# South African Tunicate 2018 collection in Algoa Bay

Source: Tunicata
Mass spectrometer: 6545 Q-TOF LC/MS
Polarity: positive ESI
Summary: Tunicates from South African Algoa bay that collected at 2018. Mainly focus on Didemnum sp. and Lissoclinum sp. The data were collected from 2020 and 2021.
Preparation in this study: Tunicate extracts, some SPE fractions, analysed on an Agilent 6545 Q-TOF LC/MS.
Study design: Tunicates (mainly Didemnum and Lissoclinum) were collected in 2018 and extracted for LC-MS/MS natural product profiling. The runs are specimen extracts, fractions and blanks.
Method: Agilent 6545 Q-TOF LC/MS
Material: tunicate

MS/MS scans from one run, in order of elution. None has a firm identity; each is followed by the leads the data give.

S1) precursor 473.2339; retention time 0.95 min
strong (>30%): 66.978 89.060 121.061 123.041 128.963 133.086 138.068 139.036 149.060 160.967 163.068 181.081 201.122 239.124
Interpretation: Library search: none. No confident formula. Small ions: 133.086 C6H13O3+, 89.060 C4H9O2+. Often a marker: 133.086 (polyethylene glycol unit), 89.060 (polyethylene glycol unit); isomers are possible.

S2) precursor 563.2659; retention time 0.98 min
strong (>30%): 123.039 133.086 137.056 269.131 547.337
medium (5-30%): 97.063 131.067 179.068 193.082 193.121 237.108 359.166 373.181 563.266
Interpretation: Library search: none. No confident formula. Small ions: 133.086 C6H13O3+. Often a marker: 133.086 (polyethylene glycol unit); isomers are possible.

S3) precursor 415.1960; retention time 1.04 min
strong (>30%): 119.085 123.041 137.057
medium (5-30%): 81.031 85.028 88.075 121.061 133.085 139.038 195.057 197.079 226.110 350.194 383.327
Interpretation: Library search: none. No confident formula. Small ions: 119.085 C9H11+, 88.075 C4H10NO+, 85.028 C4H5O2+.

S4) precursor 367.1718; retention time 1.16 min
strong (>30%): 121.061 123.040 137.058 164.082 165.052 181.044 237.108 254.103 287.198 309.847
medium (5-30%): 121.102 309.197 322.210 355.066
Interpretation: Tentative composition C17H28NaO7+. This ion alone may not settle the call. Much of the strong signal is not assigned to this ion.

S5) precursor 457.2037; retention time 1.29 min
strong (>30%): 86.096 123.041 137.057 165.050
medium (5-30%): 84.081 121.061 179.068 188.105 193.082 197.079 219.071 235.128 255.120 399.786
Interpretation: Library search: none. No confident formula. Small ions: 86.096 C5H12N+, 84.081 C5H10N+. Often a marker: 86.096 (leucine or isoleucine immonium), 84.081 (lysine or pipecolate immonium); isomers are possible.

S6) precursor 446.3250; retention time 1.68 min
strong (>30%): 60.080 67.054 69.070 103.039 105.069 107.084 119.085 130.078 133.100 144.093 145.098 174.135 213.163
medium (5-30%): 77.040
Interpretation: Tentative composition C27H44NO4+. Estimated probability 0.81.
Peaks:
60.080 C3H10N+
67.054 C5H7+
69.070 C5H9+
103.039 C4H7O3+
105.069 C8H9+
119.085 C9H11+
130.078 C10H10+•
144.093 C11H12+•
213.163 C16H21+

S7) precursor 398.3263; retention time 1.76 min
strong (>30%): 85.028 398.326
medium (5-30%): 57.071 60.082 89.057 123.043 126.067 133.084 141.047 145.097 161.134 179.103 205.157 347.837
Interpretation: Tentative composition C23H44NO4+.

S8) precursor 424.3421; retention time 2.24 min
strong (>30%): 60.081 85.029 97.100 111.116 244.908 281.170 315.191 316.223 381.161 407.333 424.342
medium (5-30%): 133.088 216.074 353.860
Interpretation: Tentative composition C25H46NO4+.

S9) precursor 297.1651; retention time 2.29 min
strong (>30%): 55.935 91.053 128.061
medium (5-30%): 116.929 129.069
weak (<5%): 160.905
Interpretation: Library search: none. No confident formula. Small ions: 129.069 C10H9+, 91.053 C7H7+. Often a marker: 91.053 (benzyl or tropylium); isomers are possible.

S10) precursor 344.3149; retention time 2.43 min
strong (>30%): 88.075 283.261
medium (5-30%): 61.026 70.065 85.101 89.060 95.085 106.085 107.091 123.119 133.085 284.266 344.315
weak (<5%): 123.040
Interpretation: Composition C20H42NO3+; not identified further. A better scan would help confirm this. Estimated probability 0.97.
Peaks:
70.065 C4H8N+
85.101 C6H13+
88.075 C4H10NO+
95.085 C7H11+
106.085 C4H12NO2+
344.315 C20H42NO3+ (precursor)

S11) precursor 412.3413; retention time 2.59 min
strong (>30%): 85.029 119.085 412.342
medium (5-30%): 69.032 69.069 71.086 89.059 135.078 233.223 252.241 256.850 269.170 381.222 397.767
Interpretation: Composition C24H46NO4+; not identified further. A better scan would help confirm this. Estimated probability 0.97.
Peaks:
71.086 C5H11+
85.029 C4H5O2+
119.085 C9H11+
412.342 C24H46NO4+ (precursor)

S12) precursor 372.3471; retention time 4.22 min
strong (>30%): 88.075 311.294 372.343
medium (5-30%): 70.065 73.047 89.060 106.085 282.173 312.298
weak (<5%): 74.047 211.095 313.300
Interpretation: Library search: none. Tentative formulas, best first: C22H46NO3+ (51% of fragment height). Top candidate: [M+H]+ of C22H45NO3. Assuming C22H46NO3+: fragments: 311.294 C20H39O2+, 106.085 C4H12NO2+, 88.075 C4H10NO+, 70.065 C4H8N+.

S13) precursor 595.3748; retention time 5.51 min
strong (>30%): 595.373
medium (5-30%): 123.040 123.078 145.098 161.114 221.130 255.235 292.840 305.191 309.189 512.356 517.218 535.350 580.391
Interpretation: Tentative composition C38H52NaO4+. A better scan would help confirm this.

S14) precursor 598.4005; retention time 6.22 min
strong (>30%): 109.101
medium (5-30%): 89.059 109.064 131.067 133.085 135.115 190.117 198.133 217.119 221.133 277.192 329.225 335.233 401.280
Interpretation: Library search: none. No confident formula. Small ions: 109.101 C8H13+, 89.059 C4H9O2+. Often a marker: 89.059 (polyethylene glycol unit); isomers are possible.

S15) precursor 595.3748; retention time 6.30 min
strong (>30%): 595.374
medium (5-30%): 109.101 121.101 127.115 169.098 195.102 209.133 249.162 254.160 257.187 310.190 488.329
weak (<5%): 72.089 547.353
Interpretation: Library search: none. No confident formula. Small ions: 121.101 C9H13+, 109.101 C8H13+.

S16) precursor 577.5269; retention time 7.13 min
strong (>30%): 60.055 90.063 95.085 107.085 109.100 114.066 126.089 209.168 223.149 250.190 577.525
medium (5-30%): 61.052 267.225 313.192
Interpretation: Tentative composition C34H70N2NaO3+. This ion alone may not settle the call.

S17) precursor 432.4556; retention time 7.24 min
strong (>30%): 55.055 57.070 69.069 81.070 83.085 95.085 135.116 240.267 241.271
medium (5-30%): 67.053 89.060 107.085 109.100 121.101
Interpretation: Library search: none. Tentative formulas, best first: C30H58N+ (66% of fragment height). Assuming C30H58N+: main product ions: 240.267 C16H34N+, 135.116 C10H15+, 121.101 C9H13+, 107.085 C8H11+, 95.085 C7H11+, 83.085 C6H11+, 81.070 C6H9+, 69.069 C5H9+, 67.053 C5H7+, 57.070 C4H9+, 55.055 C4H7+.

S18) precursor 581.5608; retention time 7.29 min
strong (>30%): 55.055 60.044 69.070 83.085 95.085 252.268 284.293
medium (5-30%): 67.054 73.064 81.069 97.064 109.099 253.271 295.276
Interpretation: A weak lead: Cer 36:2;O2, C36H69NO3, [M+NH4]+. Estimated probability 0.57.
Peaks:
55.055 C4H7+
60.044 C2H6NO+
67.054 C5H7+
69.070 C5H9+
73.064 C4H9O+
81.069 C6H9+
83.085 C6H11+
95.085 C7H11+
97.064 C6H9O+
252.268 C17H34N+
284.293 C18H38NO+
295.276 C18H35N2O+

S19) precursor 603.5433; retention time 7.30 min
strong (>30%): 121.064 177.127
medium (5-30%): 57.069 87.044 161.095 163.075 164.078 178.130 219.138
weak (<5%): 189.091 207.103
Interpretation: Tentative composition C36H72N2NaO3+. This ion alone may not settle the call. Estimated probability 0.65.
Peaks:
57.069 C4H9+
87.044 C4H7O2+
121.064 C8H9O+
161.095 C11H13O+
163.075 C10H11O2+
177.127 C12H17O+
219.138 C14H19O2+

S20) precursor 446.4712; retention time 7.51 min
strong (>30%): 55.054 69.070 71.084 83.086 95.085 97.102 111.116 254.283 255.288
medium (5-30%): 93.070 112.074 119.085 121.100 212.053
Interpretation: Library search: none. No confident formula. Small ions: 119.085 C9H11+, 111.116 C8H15+, 97.102 C7H13+, 95.085 C7H11+, 93.070 C7H9+, 83.086 C6H11+, 69.070 C5H9+, 55.054 C4H7+.

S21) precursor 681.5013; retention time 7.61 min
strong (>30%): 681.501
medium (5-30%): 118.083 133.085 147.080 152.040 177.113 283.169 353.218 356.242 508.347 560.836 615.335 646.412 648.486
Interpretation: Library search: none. No confident formula.

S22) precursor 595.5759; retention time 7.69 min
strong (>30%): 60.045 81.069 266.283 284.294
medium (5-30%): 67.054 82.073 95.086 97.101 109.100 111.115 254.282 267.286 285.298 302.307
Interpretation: A weak lead: Cer 37:2;O2, C37H71NO3, [M+NH4]+. Estimated probability 0.64.
Peaks:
60.045 C2H6NO+
67.054 C5H7+
81.069 C6H9+
95.086 C7H11+
97.101 C7H13+
266.283 C18H36N+
284.294 C18H38NO+

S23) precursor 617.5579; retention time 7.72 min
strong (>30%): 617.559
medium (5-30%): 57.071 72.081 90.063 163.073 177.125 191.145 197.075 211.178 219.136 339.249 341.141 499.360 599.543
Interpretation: Tentative composition C37H74N2NaO3+. This ion alone may not settle the call.

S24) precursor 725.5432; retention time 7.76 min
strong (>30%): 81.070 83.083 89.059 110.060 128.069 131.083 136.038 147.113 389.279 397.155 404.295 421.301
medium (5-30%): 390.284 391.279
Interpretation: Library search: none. No confident formula. Small ions: 89.059 C4H9O2+, 81.070 C6H9+. Often a marker: 89.059 (polyethylene glycol unit); isomers are possible.

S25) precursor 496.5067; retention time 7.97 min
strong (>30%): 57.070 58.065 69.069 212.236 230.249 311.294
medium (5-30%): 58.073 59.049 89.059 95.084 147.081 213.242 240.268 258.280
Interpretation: Tentative composition C32H66NO2+. Estimated probability 0.64.
Peaks:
57.070 C4H9+
58.065 C3H8N+
59.049 C3H7O+
69.069 C5H9+
230.249 C14H32NO+
240.268 C16H34N+
258.280 C16H36NO+
311.294 C20H39O2+

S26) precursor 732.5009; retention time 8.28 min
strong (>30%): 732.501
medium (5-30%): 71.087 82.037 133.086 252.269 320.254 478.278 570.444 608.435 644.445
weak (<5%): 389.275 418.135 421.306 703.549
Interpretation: Tentative composition C40H71NNaO9+. This ion alone may not settle the call.

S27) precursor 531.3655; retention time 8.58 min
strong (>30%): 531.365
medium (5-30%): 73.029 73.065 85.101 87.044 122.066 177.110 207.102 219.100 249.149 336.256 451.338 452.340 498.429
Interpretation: Tentative composition C30H52NaO6+. Estimated probability 0.54.
Peaks:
73.029 C3H5O2+
73.065 C4H9O+
85.101 C6H13+
87.044 C4H7O2+
207.102 C12H15O3+
219.100 C13H15O3+
249.149 C15H21O3+
451.338 C25H48NaO5+
531.365 C30H52NaO6+ (precursor)

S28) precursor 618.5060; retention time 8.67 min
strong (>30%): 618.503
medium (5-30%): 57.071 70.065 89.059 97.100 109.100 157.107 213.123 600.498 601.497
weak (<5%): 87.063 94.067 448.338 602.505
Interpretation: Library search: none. No confident formula. Small ions: 89.059 C4H9O2+, 70.065 C4H8N+. Often a marker: 89.059 (polyethylene glycol unit), 70.065 (proline immonium); isomers are possible.

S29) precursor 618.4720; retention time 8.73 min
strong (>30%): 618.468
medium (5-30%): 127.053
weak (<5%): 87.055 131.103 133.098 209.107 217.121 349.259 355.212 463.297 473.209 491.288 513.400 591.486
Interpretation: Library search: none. No confident formula. Small ions: 87.055 C3H7N2O+.
